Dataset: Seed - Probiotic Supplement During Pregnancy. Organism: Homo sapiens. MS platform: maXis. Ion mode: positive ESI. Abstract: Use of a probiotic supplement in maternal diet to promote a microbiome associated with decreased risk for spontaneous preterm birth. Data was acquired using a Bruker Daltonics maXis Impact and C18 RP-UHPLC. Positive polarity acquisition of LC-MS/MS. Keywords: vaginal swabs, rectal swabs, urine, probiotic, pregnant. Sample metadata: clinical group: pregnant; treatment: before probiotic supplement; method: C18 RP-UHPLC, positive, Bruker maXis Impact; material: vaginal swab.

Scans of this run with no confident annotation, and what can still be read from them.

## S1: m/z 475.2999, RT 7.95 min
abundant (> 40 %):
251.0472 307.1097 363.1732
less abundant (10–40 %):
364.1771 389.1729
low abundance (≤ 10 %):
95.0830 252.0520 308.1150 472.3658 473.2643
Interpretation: Ion C28H44O4P+, likely [M+H]+ of C28H43O4P; structure open. (p = 0.88).
Candidates for C28H43O4P [M+H]+, with the chance of each: bis(2,4-ditert-butylphenyl) hydrogen phosphate, CC(C)(C)c1ccc(OP(=O)(O)Oc2ccc(C(C)(C)C)cc2C(C)(C)C)c(C(C)(C)C)c1 0.30 | bis(2,6-ditert-butylphenyl) hydrogen phosphate, CC(C)(C)c1cccc(C(C)(C)C)c1OP(=O)(O)Oc1c(C(C)(C)C)cccc1C(C)(C)C 0.07 | CC(C)(C)CC(C)(C)c1ccc(OP(=O)(O)Oc2ccc(C(C)(C)CC(C)(C)C)cc2)cc1 0.04 | bis(3,5-ditert-butylphenyl) hydrogen phosphate, CC(C)(C)c1cc(OP(=O)(O)Oc2cc(C(C)(C)C)cc(C(C)(C)C)c2)cc(C(C)(C)C)c1 0.03 | none of these 0.56
Annotated peaks: 307.1097 C16H20O4P+ | 363.1732 C20H28O4P+

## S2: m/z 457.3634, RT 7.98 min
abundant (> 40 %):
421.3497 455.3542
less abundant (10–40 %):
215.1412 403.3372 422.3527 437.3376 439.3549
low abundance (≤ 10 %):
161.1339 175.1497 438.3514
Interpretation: Tentative composition C30H49O3+. This scan alone may not settle the call.

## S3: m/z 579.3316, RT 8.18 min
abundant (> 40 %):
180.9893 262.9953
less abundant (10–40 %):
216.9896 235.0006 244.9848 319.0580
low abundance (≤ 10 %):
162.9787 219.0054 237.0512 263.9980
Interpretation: Tentative composition C28H52O10P+. This scan alone may not settle the call. (p = 0.72).
Candidates for C28H51O10P [M+H]+, with the chance of each: CCCCOC(=O)CC(C(=O)OCCCC)P(=O)(OCCCC)C(CC(=O)OCCCC)C(=O)OCCCC (in silico) 0.11 | none of these 0.89
Annotated peaks: 162.9787 C4H4O5P+ | 180.9893 C4H6O6P+ | 216.9896 C7H6O6P+ | 219.0054 C7H8O6P+ | 237.0512 C8H14O6P+ | 244.9848 C8H6O7P+

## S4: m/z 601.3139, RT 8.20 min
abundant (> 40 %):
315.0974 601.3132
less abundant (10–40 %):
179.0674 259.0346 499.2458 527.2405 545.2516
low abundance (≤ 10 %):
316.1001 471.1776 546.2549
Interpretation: Ion C28H51NaO10P+, likely [M+Na]+ of C28H51O10P; structure open. This scan alone may not settle the call. (p = 0.77).
Annotated peaks: 179.0674 C8H12NaO3+ | 471.1776 C20H33NaO9P+ | 527.2405 C24H41NaO9P+ (C4H10O lost) | 545.2516 C24H43NaO10P+ (C4H8 lost) | 601.3132 precursor

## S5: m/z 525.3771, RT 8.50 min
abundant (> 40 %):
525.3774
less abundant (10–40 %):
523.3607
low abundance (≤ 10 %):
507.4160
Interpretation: Ion formula C28H54NaO7+; adduct and structure open. This scan alone may not settle the call.

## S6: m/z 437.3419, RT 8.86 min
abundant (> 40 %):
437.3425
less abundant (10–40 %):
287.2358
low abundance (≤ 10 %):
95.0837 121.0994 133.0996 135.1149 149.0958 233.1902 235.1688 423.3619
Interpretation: Tentative composition C30H45O2+. (p = 0.78).
Annotated peaks: 133.0996 C10H13+ | 149.0958 C10H13O+ | 233.1902 C16H25O+ | 235.1688 C15H23O2+ | 287.2358 C20H31O+ | 437.3425 precursor

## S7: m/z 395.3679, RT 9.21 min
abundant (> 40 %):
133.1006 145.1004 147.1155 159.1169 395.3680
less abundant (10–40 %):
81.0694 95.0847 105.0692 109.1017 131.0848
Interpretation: Ion C29H47+, likely [M+H-2H2O]+ of C29H50O2; structure open. Class: Steroids and steroid derivatives. (p = 0.90).
Annotated peaks: 81.0694 C6H9+ | 95.0847 C7H11+ | 105.0692 C8H9+ | 109.1017 C8H13+ | 131.0848 C10H11+ | 133.1006 C10H13+ | 145.1004 C11H13+ | 147.1155 C11H15+ | 159.1169 C12H15+ | 395.3680 precursor

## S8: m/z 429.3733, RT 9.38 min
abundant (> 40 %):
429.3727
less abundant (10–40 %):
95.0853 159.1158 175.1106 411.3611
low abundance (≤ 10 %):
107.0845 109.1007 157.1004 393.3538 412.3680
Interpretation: [M+H]+ of C29H48O2; a weak lead is CCC(CCC(C)C1CCC2C3C(=O)C=C4CC(O)CCC4(C)C3CCC12C)C(C)C or something close to it. Class: Steroids and steroid derivatives. (p = 0.50).
Candidates for C29H48O2 [M+H]+, with the chance of each: CCC(CCC(C)C1CCC2C3C(=O)C=C4CC(O)CCC4(C)C3CCC12C)C(C)C 0.24 | 6alpha-hydroxystigmast-4-en-3-one, CCC(CCC(C)C1CCC2C3CC(O)C4=CC(=O)CCC4(C)C3CCC12C)C(C)C 0.10 | CCC(CCC(C)C1CCC2C3C(C=O)=C4CC(O)CCC4(C)C3CCC12C)C(C)C 0.05 | none of these 0.61
Annotated peaks: 95.0853 C7H11+ | 107.0845 C8H11+ | 109.1007 C8H13+ | 157.1004 C12H13+ | 159.1158 C12H15+ | 175.1106 C12H15O+ | 393.3538 C29H45+ (2 H2O lost) | 411.3611 C29H47O+ (H2O lost) | 429.3727 precursor

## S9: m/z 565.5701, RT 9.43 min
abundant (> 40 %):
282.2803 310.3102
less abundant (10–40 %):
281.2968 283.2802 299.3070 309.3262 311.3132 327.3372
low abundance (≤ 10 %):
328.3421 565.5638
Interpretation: Likely N-[2-(hexadecanoylamino)ethyl]octadecanamide, CCCCCCCCCCCCCCCCCC(=O)NCCNC(=O)CCCCCCCCCCCCCCC or a close isomer (C36H72N2O2, [M+H]+). Class: Fatty Acyls. (p = 0.73).
Candidates for C36H72N2O2 [M+H]+, with the chance of each: N-[2-(hexadecanoylamino)ethyl]octadecanamide, CCCCCCCCCCCCCCCCCC(=O)NCCNC(=O)CCCCCCCCCCCCCCC 0.73 | none of these 0.27
Annotated peaks: 281.2968 C18H37N2+ | 282.2803 C18H36NO+ | 299.3070 C18H39N2O+ | 309.3262 C20H41N2+ | 310.3102 C20H40NO+ | 327.3372 C20H43N2O+ | 565.5638 precursor

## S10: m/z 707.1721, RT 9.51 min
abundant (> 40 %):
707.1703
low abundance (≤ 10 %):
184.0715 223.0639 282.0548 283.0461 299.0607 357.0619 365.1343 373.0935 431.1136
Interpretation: Reads as siloxane background ion. This scan alone may not settle the call. (p = 0.93)

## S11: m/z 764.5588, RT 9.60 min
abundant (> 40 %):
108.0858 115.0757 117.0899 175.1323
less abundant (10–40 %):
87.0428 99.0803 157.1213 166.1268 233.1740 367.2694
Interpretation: Tentative composition C44H79NO7P+. This scan alone may not settle the call. (p = 0.78).
Annotated peaks: 87.0428 C4H7O2+ | 99.0803 C6H11O+ | 115.0757 C6H11O2+ | 117.0899 C6H13O2+ | 157.1213 C9H17O2+ | 175.1323 C9H19O3+ | 233.1740 C12H25O4+

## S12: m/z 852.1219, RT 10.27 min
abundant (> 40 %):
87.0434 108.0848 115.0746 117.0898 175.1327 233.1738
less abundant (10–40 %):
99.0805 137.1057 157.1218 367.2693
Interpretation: By mass alone: 87.0434 C4H7O2+.

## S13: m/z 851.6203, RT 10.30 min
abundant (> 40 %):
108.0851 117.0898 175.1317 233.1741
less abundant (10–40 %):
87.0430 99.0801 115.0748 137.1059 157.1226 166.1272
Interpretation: By mass alone: 87.0430 C4H7O2+.

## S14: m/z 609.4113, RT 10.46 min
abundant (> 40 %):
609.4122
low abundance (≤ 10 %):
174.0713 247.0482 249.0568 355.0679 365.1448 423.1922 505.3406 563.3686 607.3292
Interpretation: Reads as siloxane background ion. This scan alone may not settle the call. (p = 0.92)

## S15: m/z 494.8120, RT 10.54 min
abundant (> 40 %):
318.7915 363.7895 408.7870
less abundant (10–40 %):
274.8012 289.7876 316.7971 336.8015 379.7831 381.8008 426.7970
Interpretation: Reads as inorganic or metal-containing ion. (p = 0.80)
